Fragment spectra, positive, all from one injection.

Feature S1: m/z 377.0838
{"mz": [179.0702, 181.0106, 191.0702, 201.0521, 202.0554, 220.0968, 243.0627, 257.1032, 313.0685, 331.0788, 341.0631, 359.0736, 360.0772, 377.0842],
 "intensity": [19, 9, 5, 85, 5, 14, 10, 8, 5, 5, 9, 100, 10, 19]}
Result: Ion formula probably C16H18NaO9+. RT 3.0 min.
Annotated peaks: m/z 179.0702 C10H11O3+ loss of C6H7NaO6; m/z 181.0106 C6H6NaO5+ loss of C10H12O4; m/z 191.0702 C11H11O3+ loss of C5H7NaO6; m/z 201.0521 C10H10NaO3+ loss of C6H8O6; m/z 243.0627 C12H12NaO4+ loss of C4H6O5; m/z 257.1032 C12H17O6+ loss of C4HNaO3; m/z 313.0685 C15H14NaO6+ loss of CH2O2 + H2O; m/z 331.0788 C15H16NaO7+ loss of CH2O2; m/z 359.0736 C16H16NaO8+ loss of H2O; m/z 377.0842 precursor

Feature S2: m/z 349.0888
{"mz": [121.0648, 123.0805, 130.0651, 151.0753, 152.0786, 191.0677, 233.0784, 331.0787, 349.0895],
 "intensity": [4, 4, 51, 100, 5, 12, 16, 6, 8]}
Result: Fragments with one fitting formula: 130.0651 C9H8N+. Ranked ion formulas (unconfirmed): C13H21N2O5S2+, score 0.49. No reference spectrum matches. RT 3.0 min.

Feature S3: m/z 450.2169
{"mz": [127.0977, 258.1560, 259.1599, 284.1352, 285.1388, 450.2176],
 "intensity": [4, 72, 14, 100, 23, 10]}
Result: Formula: undetermined. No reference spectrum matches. RT 3.0 min.

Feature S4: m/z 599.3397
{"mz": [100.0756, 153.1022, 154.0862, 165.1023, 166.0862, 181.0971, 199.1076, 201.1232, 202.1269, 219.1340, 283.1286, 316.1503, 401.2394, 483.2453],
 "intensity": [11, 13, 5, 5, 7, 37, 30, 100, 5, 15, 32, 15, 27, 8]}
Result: Likely formula C27H46N6O9 ([M+H]+, ion C27H47N6O9+). Class: Macrolactams. RT 3.1 min.
Annotated peaks: m/z 100.0756 C5H10NO+; m/z 153.1022 C8H13N2O+; m/z 154.0862 C8H12NO2+; m/z 165.1023 C9H13N2O+; m/z 166.0862 C9H12NO2+; m/z 181.0971 C9H13N2O2+; m/z 199.1076 C9H15N2O3+; m/z 201.1232 C9H17N2O3+; m/z 219.1340 C9H19N2O4+; m/z 316.1503 C13H22N3O6+; m/z 401.2394 C18H33N4O6+ loss of C9H14N2O3; m/z 483.2453 C22H35N4O8+ loss of C5H12N2O
Structure candidates for C27H46N6O9 [M+H]+, most likely first: 0.15 O=C1CCC(=O)N(O)CCCCCNC(=O)CCC(=O)N(O)CCCCCNC(=O)CCC(=O)N(O)CCCC=CN1 (in silico); 0.85 something else

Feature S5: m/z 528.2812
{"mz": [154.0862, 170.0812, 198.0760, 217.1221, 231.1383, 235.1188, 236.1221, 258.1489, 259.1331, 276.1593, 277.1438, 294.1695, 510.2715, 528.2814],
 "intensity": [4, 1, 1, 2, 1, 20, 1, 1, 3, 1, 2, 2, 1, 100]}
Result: Formula: undetermined. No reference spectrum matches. RT 3.2 min.

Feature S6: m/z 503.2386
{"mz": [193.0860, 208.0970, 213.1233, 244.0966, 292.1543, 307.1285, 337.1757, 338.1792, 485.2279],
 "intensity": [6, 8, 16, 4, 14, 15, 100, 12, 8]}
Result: Ranked ion formulas (unconfirmed): C26H35N2O8+, score 0.63. Under C26H35N2O8+: fragments: 485.2279 C26H33N2O7+, 337.1757 C17H25N2O5+, 307.1285 C15H19N2O5+, 292.1543 C16H22NO4+, 244.0966 C14H14NO3+, 213.1233 C10H17N2O3+, 208.0970 C11H14NO3+, 193.0860 C11H13O3+. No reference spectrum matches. RT 3.2 min.

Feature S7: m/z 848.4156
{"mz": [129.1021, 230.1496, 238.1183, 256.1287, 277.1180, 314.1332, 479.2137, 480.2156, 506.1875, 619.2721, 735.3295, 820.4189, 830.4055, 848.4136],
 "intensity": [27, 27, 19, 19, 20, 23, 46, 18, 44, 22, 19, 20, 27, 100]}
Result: Precursor loses H2O to 830.4055, CO to 820.4189. Formula: undetermined. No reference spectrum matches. RT 3.3 min.

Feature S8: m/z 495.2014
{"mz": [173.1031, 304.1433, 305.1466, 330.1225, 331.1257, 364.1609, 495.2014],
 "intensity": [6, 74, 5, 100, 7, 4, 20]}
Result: Likely formula C21H30N6O6S ([M+H]+, ion C21H31N6O6S+). Class: Carboxylic acids and derivatives. RT 3.4 min.
Annotated peaks: m/z 173.1031 C6H13N4O2+; m/z 495.2014 precursor

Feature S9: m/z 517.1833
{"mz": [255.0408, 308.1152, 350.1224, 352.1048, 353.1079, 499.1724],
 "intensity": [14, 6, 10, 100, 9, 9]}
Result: Likely formula C21H30N6O6S ([M+Na]+, ion C21H30N6NaO6S+). Class: Carboxylic acids and derivatives. Another ion of the same compound would help confirm this. RT 3.4 min.
Annotated peaks: m/z 350.1224 C16H17N5NaO3+ loss of C5H13NO3S; m/z 499.1724 C21H28N6NaO5S+ loss of H2O

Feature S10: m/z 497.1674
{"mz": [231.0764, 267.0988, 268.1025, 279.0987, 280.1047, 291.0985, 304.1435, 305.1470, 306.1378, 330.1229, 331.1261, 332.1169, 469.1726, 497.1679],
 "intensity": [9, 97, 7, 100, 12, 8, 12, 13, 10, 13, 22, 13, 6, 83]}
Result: [M+H]+ of C25H20N8O4; a weak lead is Guanitrypmycin B2-2, Nc1nc2[nH]c(C34CC5C(=O)NC(=Cc6ccc(O)cc6)C(=O)N5C3Nc3ccccc34)nc2c(=O)[nH]1 or something close to it. RT 3.5 min.
Annotated peaks: m/z 231.0764 C12H11N2O3+; m/z 267.0988 C13H11N6O+; m/z 279.0987 C14H11N6O+; m/z 291.0985 C15H11N6O+; m/z 304.1435 C19H18N3O+ loss of C6H3N5O3; m/z 330.1229 C20H16N3O2+ loss of C5H5N5O2; m/z 331.1261 C13H15N8O3+ loss of C12H6O; m/z 469.1726 C24H21N8O3+ loss of CO; m/z 497.1679 precursor
Structure candidates for C25H20N8O4 [M+H]+, most likely first: 0.11 Guanitrypmycin B2-2, Nc1nc2[nH]c(C34CC5C(=O)NC(=Cc6ccc(O)cc6)C(=O)N5C3Nc3ccccc34)nc2c(=O)[nH]1; 0.04 Nc1nc2nc(-c3[nH]c4ccccc4c3CC3NC(=O)C(=Cc4ccc(O)cc4)NC3=O)[nH]c2c(=O)[nH]1; 0.85 something else

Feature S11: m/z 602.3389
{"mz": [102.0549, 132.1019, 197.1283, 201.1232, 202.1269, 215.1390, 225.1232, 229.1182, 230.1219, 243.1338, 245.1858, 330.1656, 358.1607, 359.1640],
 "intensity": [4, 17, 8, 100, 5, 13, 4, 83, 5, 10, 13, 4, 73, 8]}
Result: [M+H]+ of C27H47N5O10; a weak lead is CCC(C)C(N)C(=O)NC(CC(=O)O)C(=O)NC(CCC(=O)O)C(=O)NC(C(=O)NC(CC(C)C)C(=O)O)C(C)CC or something close to it. RT 3.5 min.
Annotated peaks: m/z 102.0549 C4H8NO2+; m/z 132.1019 C6H14NO2+; m/z 197.1283 C10H17N2O2+; m/z 201.1232 C9H17N2O3+; m/z 215.1390 C10H19N2O3+; m/z 225.1232 C11H17N2O3+; m/z 229.1182 C10H17N2O4+; m/z 243.1338 C11H19N2O4+; m/z 245.1858 C12H25N2O3+; m/z 330.1656 C14H24N3O6+; m/z 358.1607 C15H24N3O7+

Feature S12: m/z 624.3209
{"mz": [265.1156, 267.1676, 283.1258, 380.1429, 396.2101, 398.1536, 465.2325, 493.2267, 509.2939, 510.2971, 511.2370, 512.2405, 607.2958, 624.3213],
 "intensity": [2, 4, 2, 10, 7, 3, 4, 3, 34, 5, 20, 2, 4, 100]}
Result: Likely formula C27H47N5O10 ([M+Na]+, ion C27H47N5NaO10+). A better scan would help confirm this. RT 3.5 min.
Annotated peaks: m/z 493.2267 C21H34N4NaO8+ loss of C6H13NO2; m/z 509.2939 C23H42N4NaO7+ loss of C4H5NO3; m/z 511.2370 C21H36N4NaO9+ loss of C6H11NO; m/z 607.2958 C27H44N4NaO10+ loss of NH3; m/z 624.3213 precursor
Structure candidates for C27H47N5O10 [M+Na]+, most likely first: 0.38 O=C1CCC(=O)N(O)CCCCCNC(=O)CCC(=O)N(O)CCCCCOC(=O)CCC(=O)N(O)CCCCCN1; 0.62 something else

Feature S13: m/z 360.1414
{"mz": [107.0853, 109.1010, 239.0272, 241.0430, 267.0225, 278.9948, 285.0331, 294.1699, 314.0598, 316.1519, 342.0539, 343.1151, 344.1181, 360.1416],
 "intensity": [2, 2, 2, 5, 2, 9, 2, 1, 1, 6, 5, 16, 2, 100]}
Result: Ion formula probably C17H23NNaO6+. RT 3.5 min.

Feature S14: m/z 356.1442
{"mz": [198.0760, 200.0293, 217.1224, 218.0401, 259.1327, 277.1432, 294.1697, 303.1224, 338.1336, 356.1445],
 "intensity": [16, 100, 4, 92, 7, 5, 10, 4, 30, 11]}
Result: Precursor loses H2O to 338.1336. Ranked ion formulas (unconfirmed): C15H22N3O7+, score 0.28. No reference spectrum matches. RT 3.7 min.

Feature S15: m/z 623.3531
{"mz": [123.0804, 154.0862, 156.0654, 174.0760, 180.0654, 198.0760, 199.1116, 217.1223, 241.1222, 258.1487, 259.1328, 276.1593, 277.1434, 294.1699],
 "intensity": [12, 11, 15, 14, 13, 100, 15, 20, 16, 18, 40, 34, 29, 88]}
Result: Ion formula probably C32H51N2O10+. RT 3.7 min.
Annotated peaks: m/z 123.0804 C8H11O+; m/z 154.0862 C8H12NO2+; m/z 156.0654 C7H10NO3+; m/z 174.0760 C7H12NO4+; m/z 180.0654 C9H10NO3+; m/z 198.0760 C9H12NO4+; m/z 199.1116 C14H15O+; m/z 217.1223 C14H17O2+; m/z 241.1222 C16H17O2+; m/z 258.1487 C16H20NO2+; m/z 259.1328 C16H19O3+; m/z 276.1593 C16H22NO3+; m/z 277.1434 C16H21O4+; m/z 294.1699 C16H24NO4+

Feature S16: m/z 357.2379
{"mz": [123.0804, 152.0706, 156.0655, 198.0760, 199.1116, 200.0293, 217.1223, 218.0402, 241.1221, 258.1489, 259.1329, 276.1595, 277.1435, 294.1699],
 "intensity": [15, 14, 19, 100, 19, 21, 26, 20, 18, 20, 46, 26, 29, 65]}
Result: Ion formula probably C18H33N2O5+. A better scan would help confirm this. RT 3.7 min.
Annotated peaks: m/z 123.0804 C8H11O+; m/z 152.0706 C8H10NO2+; m/z 156.0655 C7H10NO3+; m/z 198.0760 C9H12NO4+ loss of C9H21NO; m/z 258.1489 C16H20NO2+ loss of C2H13NO3; m/z 276.1595 C16H22NO3+ loss of C2H11NO2; m/z 294.1699 C16H24NO4+ loss of C2H9NO

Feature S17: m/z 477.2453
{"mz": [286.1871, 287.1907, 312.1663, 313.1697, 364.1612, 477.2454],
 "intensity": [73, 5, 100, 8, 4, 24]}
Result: Likely formula C22H32N6O6 ([M+H]+, ion C22H33N6O6+). Class: Carboxylic acids and derivatives. RT 3.9 min.
Annotated peaks: m/z 286.1871 C12H24N5O3+ loss of C10H9NO3; m/z 312.1663 C13H22N5O4+ loss of C9H11NO2; m/z 364.1612 C16H22N5O5+ loss of C6H11NO; m/z 477.2454 precursor

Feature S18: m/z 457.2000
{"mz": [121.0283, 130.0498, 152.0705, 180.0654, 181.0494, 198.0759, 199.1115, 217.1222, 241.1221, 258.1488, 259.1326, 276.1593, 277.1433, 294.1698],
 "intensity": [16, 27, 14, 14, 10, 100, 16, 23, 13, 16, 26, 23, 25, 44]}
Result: Likely formula C21H32N2O7S ([M+H]+, ion C21H33N2O7S+). RT 4.0 min.
Annotated peaks: m/z 121.0283 C7H5O2+; m/z 130.0498 C5H8NO3+; m/z 152.0705 C8H10NO2+; m/z 180.0654 C9H10NO3+; m/z 181.0494 C9H9O4+; m/z 198.0759 C9H12NO4+; m/z 199.1115 C14H15O+; m/z 217.1222 C14H17O2+; m/z 258.1488 C16H20NO2+ loss of C5H13NO5S; m/z 259.1326 C16H19O3+ loss of C5H14N2O4S; m/z 276.1593 C16H22NO3+ loss of C5H11NO4S; m/z 277.1433 C16H21O4+ loss of C5H12N2O3S; m/z 294.1698 C16H24NO4+ loss of C5H9NO3S

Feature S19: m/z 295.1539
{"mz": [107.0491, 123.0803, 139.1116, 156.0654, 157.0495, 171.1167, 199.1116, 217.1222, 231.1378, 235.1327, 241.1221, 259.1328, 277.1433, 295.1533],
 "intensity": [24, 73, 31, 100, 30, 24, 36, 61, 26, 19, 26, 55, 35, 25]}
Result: Likely formula C16H22O5 ([M+H]+, ion C16H23O5+). RT 4.2 min.
Annotated peaks: m/z 107.0491 C7H7O+ loss of C9H16O4; m/z 123.0803 C8H11O+ loss of C8H12O4; m/z 139.1116 C9H15O+ loss of C7H8O4; m/z 157.0495 C7H9O4+ loss of C9H14O; m/z 171.1167 C13H15+ loss of C3H8O5; m/z 199.1116 C14H15O+ loss of C2H8O4; m/z 217.1222 C14H17O2+ loss of C2H6O3; m/z 231.1378 C15H19O2+ loss of CH2O2 + H2O; m/z 235.1327 C14H19O3+ loss of C2H4O2; m/z 241.1221 C16H17O2+ loss of 3 H2O; m/z 259.1328 C16H19O3+ loss of 2 H2O; m/z 277.1433 C16H21O4+ loss of H2O; m/z 295.1533 precursor

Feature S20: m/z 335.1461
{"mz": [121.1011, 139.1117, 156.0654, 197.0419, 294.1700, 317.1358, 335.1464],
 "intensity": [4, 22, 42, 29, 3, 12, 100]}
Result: Precursor loses H2O to 317.1358. Fragments with one fitting formula: 121.1011 C9H13+. Ranked ion formulas (unconfirmed): C14H27N2O3S2+, score 0.20. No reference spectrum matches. RT 4.2 min.

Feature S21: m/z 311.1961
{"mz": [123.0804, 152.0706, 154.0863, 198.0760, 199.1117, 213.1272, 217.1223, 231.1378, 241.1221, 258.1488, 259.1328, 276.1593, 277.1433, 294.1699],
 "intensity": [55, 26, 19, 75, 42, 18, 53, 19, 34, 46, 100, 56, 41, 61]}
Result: Likely formula C16H23NO4 ([M+NH4]+, ion C16H27N2O4+). RT 4.2 min.
Annotated peaks: m/z 123.0804 C8H11O+ loss of C8H16N2O3; m/z 152.0706 C8H10NO2+ loss of C8H17NO2; m/z 154.0863 C8H12NO2+ loss of C8H15NO2; m/z 198.0760 C9H12NO4+ loss of C7H15N; m/z 199.1117 C14H15O+ loss of C2H12N2O3; m/z 213.1272 C15H17O+ loss of CH10N2O3; m/z 217.1223 C14H17O2+ loss of C2H10N2O2; m/z 231.1378 C15H19O2+ loss of CH8N2O2; m/z 258.1488 C16H20NO2+ loss of 2 H2O + NH3; m/z 276.1593 C16H22NO3+ loss of H2O + NH3; m/z 294.1699 C16H24NO4+ loss of NH3
Structure candidates for C16H23NO4 [M+NH4]+, most likely first: 0.10 Streptimidone, C=CC(C)=CC(C)C(=O)CC(O)CC1CC(=O)NC(=O)C1; 0.04 C=CC(C)=CC(C)C(=O)C=CCC(CC(N)=O)CC(=O)O; 0.86 something else

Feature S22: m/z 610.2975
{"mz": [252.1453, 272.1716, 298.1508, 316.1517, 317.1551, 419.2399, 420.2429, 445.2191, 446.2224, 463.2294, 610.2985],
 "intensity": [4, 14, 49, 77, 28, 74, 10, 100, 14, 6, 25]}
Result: Ranked ion formulas (unconfirmed): C29H44N3O11+, score 0.15. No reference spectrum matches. RT 4.2 min.

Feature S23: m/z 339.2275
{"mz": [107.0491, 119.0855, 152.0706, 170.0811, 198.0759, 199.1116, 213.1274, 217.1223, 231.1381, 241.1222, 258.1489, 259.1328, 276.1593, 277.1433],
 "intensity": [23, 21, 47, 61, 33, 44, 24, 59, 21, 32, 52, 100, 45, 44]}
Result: Fragments with one fitting formula: 119.0855 C9H11+. Ranked ion formulas (unconfirmed): C18H31N2O4+, score 0.08. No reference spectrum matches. RT 4.2 min.

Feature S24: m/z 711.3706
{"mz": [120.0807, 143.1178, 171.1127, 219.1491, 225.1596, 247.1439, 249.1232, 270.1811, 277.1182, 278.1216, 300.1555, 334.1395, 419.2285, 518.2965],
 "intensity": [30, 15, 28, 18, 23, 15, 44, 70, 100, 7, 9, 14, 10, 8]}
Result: Ion formula probably C36H51N6O9+. RT 4.3 min.
Annotated peaks: m/z 120.0807 C8H10N+; m/z 143.1178 C7H15N2O+; m/z 171.1127 C8H15N2O2+; m/z 219.1491 C13H19N2O+; m/z 225.1596 C12H21N2O2+; m/z 247.1439 C14H19N2O2+; m/z 249.1232 C13H17N2O3+; m/z 270.1811 C13H24N3O3+; m/z 300.1555 C13H22N3O5+; m/z 334.1395 C16H20N3O5+; m/z 518.2965 C26H40N5O6+ loss of C10H11NO3
Structure candidates for C36H50N6O9 [M+H]+, most likely first: 0.08 CC(=O)NC(CCCCN)C(=O)NC(C(=O)NC(CCC(=O)O)C(=O)NC(Cc1ccccc1)C(=O)NC(Cc1ccccc1)C(=O)O)C(C)C (in silico); 0.05 CC(=O)NCCCCC(NC(=O)C(N)Cc1ccccc1)C(=O)NC(CCC(=O)O)C(=O)NC(Cc1ccccc1)C(=O)NC(C(=O)O)C(C)C (in silico); 0.87 something else

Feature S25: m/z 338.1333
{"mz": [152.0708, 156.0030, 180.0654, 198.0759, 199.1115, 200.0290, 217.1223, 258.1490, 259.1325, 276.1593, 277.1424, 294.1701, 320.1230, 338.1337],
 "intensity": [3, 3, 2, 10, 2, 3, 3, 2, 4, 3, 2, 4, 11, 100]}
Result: Precursor loses H2O to 320.1230. Fragments with one fitting formula: 152.0708 C8H10NO2+. Ranked ion formulas (unconfirmed): C15H20N3O6+, score 0.20. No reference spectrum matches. RT 4.3 min.

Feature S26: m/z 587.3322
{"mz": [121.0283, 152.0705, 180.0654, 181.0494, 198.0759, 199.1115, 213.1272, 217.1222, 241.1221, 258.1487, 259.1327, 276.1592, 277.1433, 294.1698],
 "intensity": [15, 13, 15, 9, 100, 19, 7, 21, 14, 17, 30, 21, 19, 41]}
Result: Ion formula probably C32H47N2O8+. RT 4.3 min.
Annotated peaks: m/z 121.0283 C7H5O2+; m/z 152.0705 C8H10NO2+; m/z 180.0654 C9H10NO3+; m/z 181.0494 C9H9O4+; m/z 198.0759 C9H12NO4+; m/z 199.1115 C14H15O+; m/z 213.1272 C15H17O+; m/z 217.1222 C14H17O2+; m/z 241.1221 C16H17O2+; m/z 258.1487 C16H20NO2+; m/z 259.1327 C16H19O3+; m/z 276.1592 C16H22NO3+; m/z 277.1433 C16H21O4+; m/z 294.1698 C16H24NO4+
Structure candidates for C16H23NO4 [2M+H]+, most likely first: 0.14 Streptimidone, C=CC(C)=CC(C)C(=O)CC(O)CC1CC(=O)NC(=O)C1; 0.86 something else

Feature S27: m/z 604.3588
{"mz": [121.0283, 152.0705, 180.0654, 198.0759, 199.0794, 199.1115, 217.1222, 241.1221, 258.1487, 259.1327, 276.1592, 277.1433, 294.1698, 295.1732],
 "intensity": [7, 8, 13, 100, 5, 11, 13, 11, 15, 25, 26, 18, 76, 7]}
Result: Ion formula probably C32H50N3O8+. Another ion of the same compound would help confirm this. RT 4.3 min.
Annotated peaks: m/z 121.0283 C7H5O2+; m/z 152.0705 C8H10NO2+; m/z 180.0654 C9H10NO3+; m/z 198.0759 C9H12NO4+; m/z 199.1115 C14H15O+; m/z 217.1222 C14H17O2+; m/z 241.1221 C16H17O2+; m/z 258.1487 C16H20NO2+; m/z 259.1327 C16H19O3+; m/z 276.1592 C16H22NO3+; m/z 277.1433 C16H21O4+; m/z 294.1698 C16H24NO4+

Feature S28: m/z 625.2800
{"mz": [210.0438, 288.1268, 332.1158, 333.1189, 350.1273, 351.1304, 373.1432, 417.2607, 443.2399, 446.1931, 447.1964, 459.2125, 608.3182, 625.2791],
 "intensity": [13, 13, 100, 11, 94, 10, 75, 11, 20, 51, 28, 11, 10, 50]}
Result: Ranked ion formulas (unconfirmed): C30H45N2O10S+, score 0.19. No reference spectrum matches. RT 4.3 min.

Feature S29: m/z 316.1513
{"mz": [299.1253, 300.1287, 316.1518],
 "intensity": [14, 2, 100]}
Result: The ion is C16H23NNaO4+. RT 4.3 min.
Annotated peaks: m/z 299.1253 C16H20NaO4+ loss of NH3; m/z 316.1518 precursor

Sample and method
Source: Streptomyces sp.
Instrument: Q Exactive
Study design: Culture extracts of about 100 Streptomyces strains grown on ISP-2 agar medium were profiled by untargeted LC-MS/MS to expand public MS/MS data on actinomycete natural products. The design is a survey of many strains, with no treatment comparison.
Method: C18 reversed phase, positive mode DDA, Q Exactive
Medium: ISP-2 agar
Material: culture extract
Time: 14 days
Extract: methanol
Study: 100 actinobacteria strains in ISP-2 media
